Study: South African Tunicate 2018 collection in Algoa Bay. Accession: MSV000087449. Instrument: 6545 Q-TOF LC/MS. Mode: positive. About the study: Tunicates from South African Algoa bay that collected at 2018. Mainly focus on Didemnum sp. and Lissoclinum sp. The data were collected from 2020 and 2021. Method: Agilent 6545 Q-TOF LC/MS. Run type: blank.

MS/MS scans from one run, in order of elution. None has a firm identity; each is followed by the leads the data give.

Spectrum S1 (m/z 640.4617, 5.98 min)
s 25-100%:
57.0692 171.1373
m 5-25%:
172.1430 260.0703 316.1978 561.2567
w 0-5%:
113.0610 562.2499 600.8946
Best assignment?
Tentative composition C32H66NO11+.
Peaks:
  57.0692 C4H9+
  171.1373 C10H19O2+
Candidates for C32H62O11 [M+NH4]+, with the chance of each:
  CCCCC(CC)C(=O)OCCOCCOCCOCCOCCOCCOCCOCCOC(=O)C(CC)CCCC, p=0.31
  CCCCCCCC(=O)OCCOCCOCCOCCOCCOCCOCCOCCOC(=O)CCCCCCC, p=0.05
  CCCCCCCC(=O)OCCOCCOCCOCCOCCOCCOCCOCCOC(=O)C(CC)CCCC, p=0.04
  something else, p=0.60

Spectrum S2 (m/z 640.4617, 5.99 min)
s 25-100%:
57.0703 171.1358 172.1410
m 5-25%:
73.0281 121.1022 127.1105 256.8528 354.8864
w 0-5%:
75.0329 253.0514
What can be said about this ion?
[M+NH4]+ of C32H62O11; best candidate, uncertain: CCCCC(CC)C(=O)OCCOCCOCCOCCOCCOCCOCCOCCOC(=O)C(CC)CCCC.

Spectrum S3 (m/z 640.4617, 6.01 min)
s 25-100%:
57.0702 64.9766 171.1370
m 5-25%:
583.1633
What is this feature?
Ion C32H66NO11+, likely [M+NH4]+ of C32H62O11; structure open. A better scan would help confirm this.
Peaks:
  57.0702 C4H9+
  171.1370 C10H19O2+
Candidates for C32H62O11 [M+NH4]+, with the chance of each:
  CCCCC(CC)C(=O)OCCOCCOCCOCCOCCOCCOCCOCCOC(=O)C(CC)CCCC, p=0.43
  CCCCCCCC(=O)OCCOCCOCCOCCOCCOCCOCCOCCOC(=O)C(CC)CCCC, p=0.05
  something else, p=0.52

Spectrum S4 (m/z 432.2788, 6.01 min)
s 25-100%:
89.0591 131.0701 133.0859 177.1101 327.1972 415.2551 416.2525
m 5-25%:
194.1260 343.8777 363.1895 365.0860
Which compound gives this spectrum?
Tentative composition C18H42NO10+. This spectrum alone may not be enough to confirm it.
Peaks:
  89.0591 C4H9O2+
  131.0701 C6H11O3+
  133.0859 C6H13O3+
  415.2551 C18H39O10+ loss of NH3
Candidates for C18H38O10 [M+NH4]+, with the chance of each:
  Nonaethylene glycol, OCCOCCOCCOCCOCCOCCOCCOCCOCCO, p=0.41
  something else, p=0.59

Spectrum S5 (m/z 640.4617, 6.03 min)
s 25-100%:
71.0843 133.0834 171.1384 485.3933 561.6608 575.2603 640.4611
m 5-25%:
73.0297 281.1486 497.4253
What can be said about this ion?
Tentative composition C32H66NO11+.

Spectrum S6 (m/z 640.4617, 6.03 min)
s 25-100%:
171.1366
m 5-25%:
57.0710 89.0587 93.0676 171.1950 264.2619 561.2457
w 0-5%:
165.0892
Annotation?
Tentative composition C32H66NO11+. A better scan would help confirm this.

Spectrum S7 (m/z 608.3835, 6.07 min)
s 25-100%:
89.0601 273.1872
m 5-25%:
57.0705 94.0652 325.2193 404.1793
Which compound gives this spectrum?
Likely HO-PEG13-OH, OCCOCCOCCOCCOCCOCCOCCOCCOCCOCCOCCOCCOCCO (C26H54O14, [M+NH4]+). A better scan would help confirm this.
Peaks:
  57.0705 C4H9+
  89.0601 C4H9O2+ from *CCOCCO
Candidates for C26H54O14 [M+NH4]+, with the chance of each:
  HO-PEG13-OH, OCCOCCOCCOCCOCCOCCOCCOCCOCCOCCOCCOCCOCCO, p=0.81
  something else, p=0.19

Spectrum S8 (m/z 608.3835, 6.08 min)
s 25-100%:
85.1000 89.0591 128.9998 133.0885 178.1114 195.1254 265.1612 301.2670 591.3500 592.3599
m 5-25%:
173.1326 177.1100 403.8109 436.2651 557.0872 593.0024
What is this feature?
Tentative composition C26H58NO14+.

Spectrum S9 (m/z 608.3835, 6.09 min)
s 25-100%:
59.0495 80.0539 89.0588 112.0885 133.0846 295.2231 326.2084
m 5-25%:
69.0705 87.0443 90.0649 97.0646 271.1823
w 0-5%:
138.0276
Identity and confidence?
Likely HO-PEG13-OH, OCCOCCOCCOCCOCCOCCOCCOCCOCCOCCOCCOCCOCCO (C26H54O14, [M+NH4]+).
Peaks:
  59.0495 C3H7O+
  69.0705 C5H9+
  87.0443 C4H7O2+
  89.0588 C4H9O2+ from *CCOCCO
  97.0646 C6H9O+
  326.2084 C18H30O5+•
Candidates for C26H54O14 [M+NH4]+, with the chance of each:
  HO-PEG13-OH, OCCOCCOCCOCCOCCOCCOCCOCCOCCOCCOCCOCCOCCO, p=0.87
  something else, p=0.13

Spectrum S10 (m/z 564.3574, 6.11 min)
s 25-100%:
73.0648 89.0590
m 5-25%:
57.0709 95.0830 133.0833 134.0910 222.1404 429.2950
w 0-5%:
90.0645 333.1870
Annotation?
Likely dodecaethylene glycol, OCCOCCOCCOCCOCCOCCOCCOCCOCCOCCOCCOCCO (C24H50O13, [M+NH4]+).
Peaks:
  73.0648 C4H9O+
  89.0590 C4H9O2+ from *CCOCCO
  222.1404 C17H18+•
Candidates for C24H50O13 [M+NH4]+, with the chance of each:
  dodecaethylene glycol, OCCOCCOCCOCCOCCOCCOCCOCCOCCOCCOCCOCCO, p=0.75
  something else, p=0.25

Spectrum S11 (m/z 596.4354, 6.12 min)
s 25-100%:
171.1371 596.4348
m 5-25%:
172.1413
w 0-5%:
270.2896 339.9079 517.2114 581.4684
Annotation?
Ion C30H62NO10+, likely [M+NH4]+ of C30H58O10; structure open. A better scan would help confirm this.
Peaks:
  171.1371 C10H19O2+
  596.4348 C30H62NO10+ precursor
Candidates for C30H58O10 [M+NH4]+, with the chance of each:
  CCCCCCCC(=O)OCCOCCOCCOCCOCCOCCOCCOC(=O)CCCCCCC, p=0.42
  CCCCCCCCCC(=O)OCCOCCOCCOCCOCCOCCOCCOC(=O)CCCCC, p=0.18
  CCCCCCCC(=O)OCCOCCOCCOCCOCCOCCOCCOC(=O)C(CC)CCCC, p=0.03
  something else, p=0.37

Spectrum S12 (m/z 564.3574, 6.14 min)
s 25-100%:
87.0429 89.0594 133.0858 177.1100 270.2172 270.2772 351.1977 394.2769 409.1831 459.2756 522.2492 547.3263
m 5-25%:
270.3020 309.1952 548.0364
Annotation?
Tentative composition C24H54NO13+.

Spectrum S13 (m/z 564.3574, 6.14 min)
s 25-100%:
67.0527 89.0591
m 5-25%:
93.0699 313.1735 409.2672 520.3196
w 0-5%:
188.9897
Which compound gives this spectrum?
Likely dodecaethylene glycol, OCCOCCOCCOCCOCCOCCOCCOCCOCCOCCOCCOCCO (C24H50O13, [M+NH4]+).
Peaks:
  89.0591 C4H9O2+ from *CCOCCO
  93.0699 C7H9+
Candidates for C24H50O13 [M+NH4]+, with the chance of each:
  dodecaethylene glycol, OCCOCCOCCOCCOCCOCCOCCOCCOCCOCCOCCOCCO, p=0.71
  something else, p=0.29

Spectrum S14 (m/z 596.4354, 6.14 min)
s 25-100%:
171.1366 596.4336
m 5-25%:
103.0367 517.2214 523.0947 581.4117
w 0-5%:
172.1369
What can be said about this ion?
The ion is C30H62NO10+. A better scan would help confirm this.

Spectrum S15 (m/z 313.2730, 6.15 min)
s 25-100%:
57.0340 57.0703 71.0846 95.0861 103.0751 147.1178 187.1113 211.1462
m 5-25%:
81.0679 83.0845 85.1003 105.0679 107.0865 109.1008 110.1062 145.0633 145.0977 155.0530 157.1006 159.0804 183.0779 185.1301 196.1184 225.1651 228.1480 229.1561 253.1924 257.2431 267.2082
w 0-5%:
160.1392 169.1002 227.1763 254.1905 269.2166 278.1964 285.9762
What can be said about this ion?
The ion is C19H37O3+.
